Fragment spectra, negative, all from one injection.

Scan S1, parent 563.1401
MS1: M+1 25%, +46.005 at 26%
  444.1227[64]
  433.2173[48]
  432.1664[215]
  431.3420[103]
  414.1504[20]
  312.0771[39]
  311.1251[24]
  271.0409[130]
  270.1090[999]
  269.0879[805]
Tentative composition C26H27O14-. A better scan would help confirm this. Elutes at 2781 s. CE 35.

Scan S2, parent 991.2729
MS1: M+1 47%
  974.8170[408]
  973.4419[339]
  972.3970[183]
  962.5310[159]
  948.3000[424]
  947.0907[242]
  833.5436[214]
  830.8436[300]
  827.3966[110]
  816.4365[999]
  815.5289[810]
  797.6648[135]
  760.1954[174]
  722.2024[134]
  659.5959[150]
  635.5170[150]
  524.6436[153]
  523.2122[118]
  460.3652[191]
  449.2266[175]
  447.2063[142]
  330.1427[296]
Tentative composition C45H51O25-. Much of the strong signal is not assigned to this ion. Elutes at 2787 s. CE 35.

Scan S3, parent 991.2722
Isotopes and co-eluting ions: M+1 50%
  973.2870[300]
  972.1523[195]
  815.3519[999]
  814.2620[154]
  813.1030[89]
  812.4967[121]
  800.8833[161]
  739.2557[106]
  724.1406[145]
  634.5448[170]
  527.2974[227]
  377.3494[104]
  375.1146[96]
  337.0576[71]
Tentative composition C45H51O25-. A better scan would help confirm this. Much of the strong signal is not assigned to this ion. Elutes at 2784 s. CE 35.

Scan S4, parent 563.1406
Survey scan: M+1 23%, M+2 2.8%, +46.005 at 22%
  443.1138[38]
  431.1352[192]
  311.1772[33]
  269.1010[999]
Tentative composition C26H27O14-. A better scan would help confirm this. Elutes at 2756 s. CE 35.

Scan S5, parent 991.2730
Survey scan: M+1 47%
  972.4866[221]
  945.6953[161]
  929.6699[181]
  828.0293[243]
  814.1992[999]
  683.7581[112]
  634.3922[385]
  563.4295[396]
Tentative composition C45H51O25-. Much of the strong signal is not assigned to this ion. Elutes at 2782 s. CE 35.

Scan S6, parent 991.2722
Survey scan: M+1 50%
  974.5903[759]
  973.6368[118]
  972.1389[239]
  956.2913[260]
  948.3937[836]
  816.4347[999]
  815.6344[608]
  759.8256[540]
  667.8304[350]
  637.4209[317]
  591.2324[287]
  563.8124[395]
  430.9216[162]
Likely formula C43H48O23 ([M+CH3COO]-, ion C45H51O25-). Much of the strong signal is not assigned to this ion. Elutes at 2785 s. CE 35.

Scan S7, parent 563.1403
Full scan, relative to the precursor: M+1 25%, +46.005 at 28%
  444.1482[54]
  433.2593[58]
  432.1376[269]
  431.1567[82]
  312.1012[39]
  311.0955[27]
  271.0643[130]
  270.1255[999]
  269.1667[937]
Tentative composition C26H27O14-. A better scan would help confirm this. Much of the strong signal is not assigned to this ion. Elutes at 2782 s. CE 35.

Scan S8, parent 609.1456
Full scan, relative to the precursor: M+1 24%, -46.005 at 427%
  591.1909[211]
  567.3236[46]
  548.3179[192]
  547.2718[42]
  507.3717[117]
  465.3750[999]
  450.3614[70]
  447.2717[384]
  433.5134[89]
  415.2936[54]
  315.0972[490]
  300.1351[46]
Tentative composition C27H29O16-. A better scan would help confirm this. Much of the strong signal is not assigned to this ion. Elutes at 2759 s. CE 35.

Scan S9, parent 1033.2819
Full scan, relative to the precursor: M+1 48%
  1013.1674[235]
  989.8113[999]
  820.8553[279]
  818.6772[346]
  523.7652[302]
Tentative composition C47H53O26-. A better scan would help confirm this. Much of the strong signal is not assigned to this ion. Elutes at 2756 s. CE 35.

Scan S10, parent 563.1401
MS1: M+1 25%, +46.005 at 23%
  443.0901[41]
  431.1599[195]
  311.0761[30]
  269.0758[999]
Tentative composition C26H27O14-. A better scan would help confirm this. Much of the strong signal is not assigned to this ion. Elutes at 2758 s. CE 35.

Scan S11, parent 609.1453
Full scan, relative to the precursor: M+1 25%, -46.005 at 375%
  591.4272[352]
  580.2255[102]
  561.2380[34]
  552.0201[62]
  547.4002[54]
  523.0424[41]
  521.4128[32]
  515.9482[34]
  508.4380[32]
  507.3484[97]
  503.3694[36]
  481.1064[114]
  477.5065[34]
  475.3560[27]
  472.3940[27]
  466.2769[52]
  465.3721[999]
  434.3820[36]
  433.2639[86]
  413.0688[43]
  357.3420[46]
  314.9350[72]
Tentative composition C27H29O16-. Much of the strong signal is not assigned to this ion. Elutes at 2775 s. CE 35.

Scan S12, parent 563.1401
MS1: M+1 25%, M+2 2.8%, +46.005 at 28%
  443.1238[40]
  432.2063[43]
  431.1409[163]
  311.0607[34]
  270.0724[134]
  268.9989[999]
Tentative composition C26H27O14-. A better scan would help confirm this. Elutes at 2761 s. CE 35.
Structure candidates for C25H26O12 [M+HCOO]-, most likely first: 6'-Malonyl-3-Glu Medicarpin (NMR), COc1ccc2c(c1)OC1c3ccc(OC4OC(COC(=O)CC(=O)O)C(O)C(O)C4O)cc3OCC21 0.28; something else 0.72

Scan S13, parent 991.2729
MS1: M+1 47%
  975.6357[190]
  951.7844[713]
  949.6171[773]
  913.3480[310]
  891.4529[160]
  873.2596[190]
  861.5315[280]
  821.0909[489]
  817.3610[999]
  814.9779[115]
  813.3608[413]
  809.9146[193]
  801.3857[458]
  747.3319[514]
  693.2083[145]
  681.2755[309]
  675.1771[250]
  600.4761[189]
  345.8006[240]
Tentative composition C45H51O25-. A better scan would help confirm this. Much of the strong signal is not assigned to this ion. Elutes at 2787 s. CE 35.

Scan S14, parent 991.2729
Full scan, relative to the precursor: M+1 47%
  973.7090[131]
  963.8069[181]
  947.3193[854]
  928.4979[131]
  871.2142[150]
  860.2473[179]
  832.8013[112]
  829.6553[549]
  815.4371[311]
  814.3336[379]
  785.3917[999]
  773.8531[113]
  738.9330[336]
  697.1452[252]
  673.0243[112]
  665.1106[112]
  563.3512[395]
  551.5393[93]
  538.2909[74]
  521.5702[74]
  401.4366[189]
Likely formula C43H48O23 ([M+CH3COO]-, ion C45H51O25-). Much of the strong signal is not assigned to this ion. Elutes at 2786 s. CE 35.

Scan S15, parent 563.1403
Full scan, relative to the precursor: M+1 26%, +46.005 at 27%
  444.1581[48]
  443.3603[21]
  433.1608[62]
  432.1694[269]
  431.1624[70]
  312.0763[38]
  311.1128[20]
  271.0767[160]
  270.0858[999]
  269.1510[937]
The ion is C26H27O14-. A better scan would help confirm this. Much of the strong signal is not assigned to this ion. Elutes at 2785 s. CE 35.

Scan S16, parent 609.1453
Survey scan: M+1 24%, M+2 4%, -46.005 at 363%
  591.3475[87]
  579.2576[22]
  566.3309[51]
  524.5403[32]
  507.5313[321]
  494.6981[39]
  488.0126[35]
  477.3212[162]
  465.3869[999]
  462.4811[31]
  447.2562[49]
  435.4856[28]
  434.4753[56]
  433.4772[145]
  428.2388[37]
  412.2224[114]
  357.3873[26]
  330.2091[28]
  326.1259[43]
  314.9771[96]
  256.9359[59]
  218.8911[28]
Tentative composition C27H29O16-. Much of the strong signal is not assigned to this ion. Elutes at 2773 s. CE 35.

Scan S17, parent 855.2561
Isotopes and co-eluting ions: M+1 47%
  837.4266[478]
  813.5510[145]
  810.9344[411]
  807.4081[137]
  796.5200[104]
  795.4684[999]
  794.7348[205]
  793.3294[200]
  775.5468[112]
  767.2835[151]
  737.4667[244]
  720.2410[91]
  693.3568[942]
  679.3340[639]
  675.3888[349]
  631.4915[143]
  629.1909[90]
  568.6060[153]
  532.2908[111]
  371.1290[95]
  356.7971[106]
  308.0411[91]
Tentative composition C38H47O22-. Much of the strong signal is not assigned to this ion. Elutes at 2788 s. CE 35.

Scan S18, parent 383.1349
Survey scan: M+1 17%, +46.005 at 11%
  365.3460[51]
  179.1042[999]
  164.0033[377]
Tentative composition C18H23O9-. A better scan would help confirm this. Much of the strong signal is not assigned to this ion. Elutes at 2785 s. CE 35.

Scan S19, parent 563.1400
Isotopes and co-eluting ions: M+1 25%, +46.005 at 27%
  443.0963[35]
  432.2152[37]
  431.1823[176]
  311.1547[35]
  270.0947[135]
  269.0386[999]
Likely formula C26H28O14 ([M-H]-, ion C26H27O14-). A better scan would help confirm this. Elutes at 2763 s. CE 35.
Structure candidates for C26H28O14 [M-H]-, most likely first: Apiin, O=c1cc(-c2ccc(O)cc2)oc2cc(OC3OC(CO)C(O)C(O)C3OC3OCC(O)(CO)C3O)cc(O)c12 0.23; O=c1cc(-c2ccc(O)cc2)oc2cc(OC3OC(CO)C(OC4OCC(O)(CO)C4O)C(O)C3O)cc(O)c12 0.06; O=c1cc(-c2ccc(OC3OC(CO)C(OC4OC(CO)C(O)C4O)C(O)C3O)cc2)oc2cc(O)cc(O)c12 0.05; lucidin 3-O-beta-primveroside, O=C1c2ccccc2C(=O)c2c1cc(OC1OC(COC3OCC(O)C(O)C3O)C(O)C(O)C1O)c(CO)c2O 0.05; O=c1cc(-c2ccc(O)cc2)oc2cc(OC3OC(CO)C(O)C(O)C3OC3OCC(O)C(O)C3O)cc(O)c12 0.04; something else 0.57

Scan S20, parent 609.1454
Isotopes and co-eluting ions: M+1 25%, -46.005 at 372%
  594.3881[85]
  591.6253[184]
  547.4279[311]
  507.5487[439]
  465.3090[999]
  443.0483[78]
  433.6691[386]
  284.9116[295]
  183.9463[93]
Tentative composition C27H29O16-. Much of the strong signal is not assigned to this ion. Elutes at 2763 s. CE 35.

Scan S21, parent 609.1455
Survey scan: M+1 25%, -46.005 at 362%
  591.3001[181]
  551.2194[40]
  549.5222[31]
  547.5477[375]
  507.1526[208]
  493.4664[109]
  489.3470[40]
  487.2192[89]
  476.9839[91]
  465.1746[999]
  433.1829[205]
Tentative composition C27H29O16-. Elutes at 2760 s. CE 35.

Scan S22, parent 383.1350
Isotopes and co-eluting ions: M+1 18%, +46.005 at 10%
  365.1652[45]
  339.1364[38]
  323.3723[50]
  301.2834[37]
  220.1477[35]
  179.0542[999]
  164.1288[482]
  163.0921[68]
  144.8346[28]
Tentative composition C18H23O9-. A better scan would help confirm this. Much of the strong signal is not assigned to this ion. Elutes at 2787 s. CE 35.

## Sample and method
Listed for the study as a whole: Petroselinum crispum, blank sample
Acquired on: LTQ-FT (Thermo Fisher Scientific)
Sample: tissue: shoot; cultivar: Paramount; treatment: greenhouse grown, 34S labeled; organism: Petroselinum crispum
Project: LC-MS analysis of parsley
Repository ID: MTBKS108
